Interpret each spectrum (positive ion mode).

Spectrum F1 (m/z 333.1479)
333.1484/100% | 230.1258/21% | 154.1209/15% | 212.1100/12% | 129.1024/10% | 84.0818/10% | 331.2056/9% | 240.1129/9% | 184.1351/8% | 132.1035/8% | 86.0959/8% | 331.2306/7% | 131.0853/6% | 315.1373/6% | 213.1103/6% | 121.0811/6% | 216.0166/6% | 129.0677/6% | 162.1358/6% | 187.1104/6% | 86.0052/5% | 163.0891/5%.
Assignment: Mass differences fit H2O to 315.1373. Small ions: 131.0853 C10H11+, 129.1024 C6H13N2O+, 86.0959 C5H12N+. Commonly read as 86.0959 (leucine or isoleucine immonium), though other structures fit. Formula: undetermined. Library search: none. Observed at 189 s.

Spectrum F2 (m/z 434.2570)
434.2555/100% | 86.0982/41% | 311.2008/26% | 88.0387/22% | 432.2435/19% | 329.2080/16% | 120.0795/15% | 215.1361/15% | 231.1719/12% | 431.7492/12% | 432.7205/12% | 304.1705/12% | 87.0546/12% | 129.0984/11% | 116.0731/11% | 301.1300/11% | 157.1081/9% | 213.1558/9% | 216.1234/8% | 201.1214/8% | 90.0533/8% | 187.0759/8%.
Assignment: Small ions: 157.1081 C6H13N4O+, 88.0387 C3H6NO2+. Formula: undetermined. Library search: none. Observed at 189 s.

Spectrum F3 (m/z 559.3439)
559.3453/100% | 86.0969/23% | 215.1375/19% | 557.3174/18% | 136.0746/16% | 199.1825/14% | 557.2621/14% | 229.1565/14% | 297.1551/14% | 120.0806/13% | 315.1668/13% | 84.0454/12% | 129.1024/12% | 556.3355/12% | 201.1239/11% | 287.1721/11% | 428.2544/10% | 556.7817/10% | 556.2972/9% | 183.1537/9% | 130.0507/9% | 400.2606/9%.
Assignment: Small ions: 130.0507 C5H8NO3+, 129.1024 C6H13N2O+, 120.0806 C8H10N+, 86.0969 C5H12N+. Commonly read as 120.0806 (phenylalanine immonium), 86.0969 (leucine or isoleucine immonium), though other structures fit. Formula: undetermined. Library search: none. Observed at 190 s.

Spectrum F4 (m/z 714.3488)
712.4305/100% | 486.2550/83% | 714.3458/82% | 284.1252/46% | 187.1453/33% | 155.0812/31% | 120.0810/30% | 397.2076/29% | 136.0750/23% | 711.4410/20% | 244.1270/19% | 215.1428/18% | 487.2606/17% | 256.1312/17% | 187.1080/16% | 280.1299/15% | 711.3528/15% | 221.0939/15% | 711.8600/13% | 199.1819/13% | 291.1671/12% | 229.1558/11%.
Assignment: C34H48N7O10+; most likely C34H47N7O10 as [M+H]+. No structure assigned. This scan alone may not settle the call. Confidence 0.80. Observed at 191 s.
Peak assignments: 714.3458: C34H48N7O10+ (precursor) | 291.1671: C11H23N4O5+ | 256.1312: C12H14N7+ | 244.1270: C8H16N6O3+• | 229.1558: C11H21N2O3+ | 221.0939: C14H11N3+• | 215.1428: C15H19O+ | 187.1453: C9H19N2O2+ | 187.1080: C8H15N2O3+ | 155.0812: C7H11N2O2+ | 136.0750: C8H10NO+ | 120.0810: C8H10N+

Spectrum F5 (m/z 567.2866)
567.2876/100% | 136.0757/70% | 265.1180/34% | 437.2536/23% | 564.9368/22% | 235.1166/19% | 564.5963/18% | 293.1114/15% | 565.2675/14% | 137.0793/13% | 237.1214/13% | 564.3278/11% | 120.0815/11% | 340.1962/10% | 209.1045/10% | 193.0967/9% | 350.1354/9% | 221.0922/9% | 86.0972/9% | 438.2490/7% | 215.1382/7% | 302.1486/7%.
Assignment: Small ions: 120.0815 C8H10N+, 86.0972 C5H12N+. Commonly read as 120.0815 (phenylalanine immonium), though other structures fit. Formula: undetermined. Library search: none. Observed at 195 s.

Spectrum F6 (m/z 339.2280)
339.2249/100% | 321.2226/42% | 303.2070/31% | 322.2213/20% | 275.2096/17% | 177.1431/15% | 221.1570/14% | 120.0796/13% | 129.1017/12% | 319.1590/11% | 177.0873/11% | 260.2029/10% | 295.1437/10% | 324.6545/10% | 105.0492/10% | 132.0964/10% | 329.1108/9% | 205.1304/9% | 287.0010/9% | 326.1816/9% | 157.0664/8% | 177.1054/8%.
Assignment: Mass differences fit 2 H2O to 303.2070. Formula: undetermined. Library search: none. Observed at 203 s.

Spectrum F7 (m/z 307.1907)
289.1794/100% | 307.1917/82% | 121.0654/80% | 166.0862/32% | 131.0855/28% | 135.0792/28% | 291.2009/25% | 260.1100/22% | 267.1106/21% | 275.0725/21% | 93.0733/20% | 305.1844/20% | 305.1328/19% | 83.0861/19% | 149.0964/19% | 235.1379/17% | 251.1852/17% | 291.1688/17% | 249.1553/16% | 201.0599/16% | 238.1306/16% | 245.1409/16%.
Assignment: Ion formula C18H27O4+; adduct and structure open. Much of the strong signal is not assigned to this ion. Observed at 203 s.

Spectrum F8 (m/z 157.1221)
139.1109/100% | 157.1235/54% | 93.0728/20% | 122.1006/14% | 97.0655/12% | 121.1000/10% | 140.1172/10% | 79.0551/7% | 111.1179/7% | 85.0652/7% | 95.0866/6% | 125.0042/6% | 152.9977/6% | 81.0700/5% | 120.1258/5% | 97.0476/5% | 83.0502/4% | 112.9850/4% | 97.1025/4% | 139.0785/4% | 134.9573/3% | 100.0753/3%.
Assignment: Best ion formula, uncertain: C9H17O2+. Possibly formed in the source. Observed at 205 s.

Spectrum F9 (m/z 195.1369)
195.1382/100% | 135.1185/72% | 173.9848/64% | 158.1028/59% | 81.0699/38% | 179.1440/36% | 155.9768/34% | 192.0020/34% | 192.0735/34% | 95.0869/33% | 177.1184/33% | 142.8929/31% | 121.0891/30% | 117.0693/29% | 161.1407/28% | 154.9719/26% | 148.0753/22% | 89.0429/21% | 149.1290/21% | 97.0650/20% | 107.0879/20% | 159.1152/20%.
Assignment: Best ion formula, uncertain: C12H19O2+. Possibly formed in the source. Observed at 207 s.

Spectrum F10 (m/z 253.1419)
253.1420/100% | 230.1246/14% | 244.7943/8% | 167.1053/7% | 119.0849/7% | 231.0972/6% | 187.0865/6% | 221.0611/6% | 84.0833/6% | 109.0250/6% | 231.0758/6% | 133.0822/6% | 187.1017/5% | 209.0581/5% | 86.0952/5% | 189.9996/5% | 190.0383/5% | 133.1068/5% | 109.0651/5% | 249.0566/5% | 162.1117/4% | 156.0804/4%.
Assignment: Small ions: 156.0804 C11H10N+, 119.0849 C9H11+, 109.0651 C7H9O+. Formula: undetermined. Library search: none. Observed at 214 s.

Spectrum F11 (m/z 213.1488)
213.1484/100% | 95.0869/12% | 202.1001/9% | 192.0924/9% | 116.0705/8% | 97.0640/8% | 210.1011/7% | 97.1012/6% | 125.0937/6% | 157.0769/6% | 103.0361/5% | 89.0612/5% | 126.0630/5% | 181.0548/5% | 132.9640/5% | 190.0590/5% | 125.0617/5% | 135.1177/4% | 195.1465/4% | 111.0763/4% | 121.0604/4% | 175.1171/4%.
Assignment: Best ion formula, uncertain: C12H21O3+. Observed at 215 s.

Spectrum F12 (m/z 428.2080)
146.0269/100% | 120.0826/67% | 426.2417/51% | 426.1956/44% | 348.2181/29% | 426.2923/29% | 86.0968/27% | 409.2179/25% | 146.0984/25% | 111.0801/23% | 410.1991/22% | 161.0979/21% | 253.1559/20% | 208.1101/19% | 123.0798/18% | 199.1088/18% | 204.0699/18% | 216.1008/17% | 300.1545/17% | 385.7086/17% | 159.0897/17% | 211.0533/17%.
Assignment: Mass differences fit H2O to 410.1991. Small ions: 86.0968 C5H12N+. Commonly read as 86.0968 (leucine or isoleucine immonium), though other structures fit. Formula: undetermined. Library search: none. Observed at 223 s.

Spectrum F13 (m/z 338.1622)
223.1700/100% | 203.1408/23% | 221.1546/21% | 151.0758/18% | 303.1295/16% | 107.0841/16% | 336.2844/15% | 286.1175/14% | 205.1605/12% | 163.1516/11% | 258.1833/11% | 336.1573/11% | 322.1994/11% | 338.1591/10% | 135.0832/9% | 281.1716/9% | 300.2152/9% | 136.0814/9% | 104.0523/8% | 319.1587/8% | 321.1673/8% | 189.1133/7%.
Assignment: Formula: undetermined. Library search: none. Observed at 229 s.

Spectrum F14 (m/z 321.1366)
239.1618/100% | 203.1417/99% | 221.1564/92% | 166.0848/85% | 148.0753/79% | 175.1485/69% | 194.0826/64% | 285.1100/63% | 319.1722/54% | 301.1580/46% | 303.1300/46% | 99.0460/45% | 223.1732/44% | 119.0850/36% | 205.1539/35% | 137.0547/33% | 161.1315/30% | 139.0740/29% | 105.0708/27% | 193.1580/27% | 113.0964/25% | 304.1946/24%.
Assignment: Small ions: 119.0850 C9H11+, 113.0964 C7H13O+, 105.0708 C8H9+. Formula: undetermined. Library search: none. Observed at 230 s.

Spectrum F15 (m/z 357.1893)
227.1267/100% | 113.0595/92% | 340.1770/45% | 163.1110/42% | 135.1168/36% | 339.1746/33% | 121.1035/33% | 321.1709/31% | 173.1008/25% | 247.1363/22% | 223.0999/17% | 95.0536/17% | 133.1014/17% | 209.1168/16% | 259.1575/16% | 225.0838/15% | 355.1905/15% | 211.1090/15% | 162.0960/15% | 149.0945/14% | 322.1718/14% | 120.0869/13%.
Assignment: Small ions: 135.1168 C10H15+, 133.1014 C10H13+. Formula: undetermined. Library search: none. Observed at 235 s.

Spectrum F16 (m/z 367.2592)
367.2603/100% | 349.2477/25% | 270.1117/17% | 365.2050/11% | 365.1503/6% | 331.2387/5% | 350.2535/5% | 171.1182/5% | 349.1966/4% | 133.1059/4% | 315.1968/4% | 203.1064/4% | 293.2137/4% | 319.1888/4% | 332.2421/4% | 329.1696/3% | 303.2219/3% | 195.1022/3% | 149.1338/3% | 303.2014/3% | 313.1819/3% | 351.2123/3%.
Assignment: C20H35N2O4+; most likely C20H34N2O4 as [M+H]+. No structure assigned. Observed at 239 s.

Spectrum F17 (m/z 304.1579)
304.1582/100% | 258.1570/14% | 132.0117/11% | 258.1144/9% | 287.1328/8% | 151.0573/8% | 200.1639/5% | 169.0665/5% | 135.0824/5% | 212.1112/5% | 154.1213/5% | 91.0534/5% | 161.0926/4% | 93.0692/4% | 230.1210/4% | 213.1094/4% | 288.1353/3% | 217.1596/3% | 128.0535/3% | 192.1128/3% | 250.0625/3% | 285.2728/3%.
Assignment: Mass differences fit NH3 to 287.1328. Small ions: 161.0926 C6H13N2O3+, 93.0692 C7H9+. Formula: undetermined. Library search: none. Observed at 244 s.

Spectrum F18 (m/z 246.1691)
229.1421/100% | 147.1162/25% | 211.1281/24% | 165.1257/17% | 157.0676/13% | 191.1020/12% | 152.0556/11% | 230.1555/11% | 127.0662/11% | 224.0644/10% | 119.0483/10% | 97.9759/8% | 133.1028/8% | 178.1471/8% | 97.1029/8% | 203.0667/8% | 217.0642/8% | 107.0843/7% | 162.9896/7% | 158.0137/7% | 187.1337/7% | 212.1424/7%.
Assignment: Best ion formula, uncertain: C12H24NO4+. Observed at 261 s.

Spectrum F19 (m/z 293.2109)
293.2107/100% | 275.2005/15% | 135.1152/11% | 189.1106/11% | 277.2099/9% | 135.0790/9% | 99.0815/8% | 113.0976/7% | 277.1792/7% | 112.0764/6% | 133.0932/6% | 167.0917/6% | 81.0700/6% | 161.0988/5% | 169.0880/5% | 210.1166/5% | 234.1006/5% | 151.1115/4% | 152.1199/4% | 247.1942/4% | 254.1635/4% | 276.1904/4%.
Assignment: Ion formula C18H29O3+; adduct and structure open. Observed at 282 s.

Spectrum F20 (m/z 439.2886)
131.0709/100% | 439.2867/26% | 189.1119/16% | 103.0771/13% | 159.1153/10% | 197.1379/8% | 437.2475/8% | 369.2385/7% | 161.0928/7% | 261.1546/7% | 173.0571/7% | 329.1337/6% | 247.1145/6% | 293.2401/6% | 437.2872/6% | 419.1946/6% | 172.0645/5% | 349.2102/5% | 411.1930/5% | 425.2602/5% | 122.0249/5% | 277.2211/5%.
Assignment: Best ion formula, uncertain: C21H43O9+. This scan alone may not settle the call. Confidence 0.75. Observed at 291 s.
Peak assignments: 439.2867: C21H43O9+ (precursor) | 189.1119: C9H17O4+ | 131.0709: C6H11O3+
Structure candidates for C21H42O9 [M+H]+, most likely first: 0.11 CC(O)COC(C)COC(C)COC(C)COC(C)COC(C)COC(C)C(=O)O (in silico) | 0.06 CC(O)COC(C)COC(C)COC(C)COC(C)COC(C)COCCC(=O)O | 0.83 not listed

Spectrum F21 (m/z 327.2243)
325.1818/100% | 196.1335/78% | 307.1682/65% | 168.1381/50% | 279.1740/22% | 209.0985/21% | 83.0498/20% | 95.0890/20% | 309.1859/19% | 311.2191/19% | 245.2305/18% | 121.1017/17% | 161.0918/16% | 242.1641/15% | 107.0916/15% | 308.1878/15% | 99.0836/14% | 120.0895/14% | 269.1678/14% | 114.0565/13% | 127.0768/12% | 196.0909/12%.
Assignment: Small ions: 161.0918 C6H13N2O3+, 121.1017 C9H13+, 83.0498 C5H7O+. Formula: undetermined. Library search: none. Observed at 293 s.

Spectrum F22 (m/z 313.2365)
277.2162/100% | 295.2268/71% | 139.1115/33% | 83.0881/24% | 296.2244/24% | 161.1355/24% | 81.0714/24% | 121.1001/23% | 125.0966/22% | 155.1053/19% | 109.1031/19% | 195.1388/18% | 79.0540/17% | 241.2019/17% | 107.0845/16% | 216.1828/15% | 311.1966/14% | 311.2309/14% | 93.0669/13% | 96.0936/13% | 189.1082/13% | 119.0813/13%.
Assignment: Best ion formula, uncertain: C18H33O4+. Observed at 297 s.

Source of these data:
Organism: Mus musculus
Instrument: maXis
Antibiotics: none
Strain: C57Bl/6
Genotype: wild type
Health: NASH, obesity, HCC
Treatment: high-fat diet
Material: feces
Time: 11 months
Method: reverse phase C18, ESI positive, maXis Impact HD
Extract: ethanol-water (9:1)
Title: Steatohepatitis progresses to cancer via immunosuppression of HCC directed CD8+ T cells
